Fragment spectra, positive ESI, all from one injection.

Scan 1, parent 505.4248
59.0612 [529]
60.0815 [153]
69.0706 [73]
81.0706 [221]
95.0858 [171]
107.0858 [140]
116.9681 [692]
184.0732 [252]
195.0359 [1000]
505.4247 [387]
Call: Best ion formula, uncertain: C32H57O4+. The call may need more than this one scan. Much of the strong signal is not assigned to this ion. Observed at 460 s.

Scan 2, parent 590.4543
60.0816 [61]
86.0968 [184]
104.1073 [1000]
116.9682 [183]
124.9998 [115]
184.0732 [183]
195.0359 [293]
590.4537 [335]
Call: Ion C32H65NO6P+, likely [M+H]+ of C32H64NO6P; structure open. Likely class: Glycerophospholipids. Observed at 460 s.
Assigned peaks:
- 590.4537 C32H65NO6P+ (precursor)
- 184.0732 C5H15NO4P+
- 124.9998 C2H6O4P+
- 104.1073 C5H14NO+
- 86.0968 C5H12N+
- 60.0816 C3H10N+

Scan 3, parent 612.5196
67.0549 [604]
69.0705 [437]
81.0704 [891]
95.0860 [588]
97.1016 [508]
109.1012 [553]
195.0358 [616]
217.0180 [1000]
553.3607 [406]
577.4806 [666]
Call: Best ion formula, uncertain: C36H70NO6+. Observed at 460 s.
Assigned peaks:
- 109.1012 C8H13+
- 97.1016 C7H13+
- 95.0860 C7H11+
- 81.0704 C6H9+
- 69.0705 C5H9+
- 67.0549 C5H7+

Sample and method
Species: Homo sapiens
Mass spectrometer: Q-Exactive MS
Study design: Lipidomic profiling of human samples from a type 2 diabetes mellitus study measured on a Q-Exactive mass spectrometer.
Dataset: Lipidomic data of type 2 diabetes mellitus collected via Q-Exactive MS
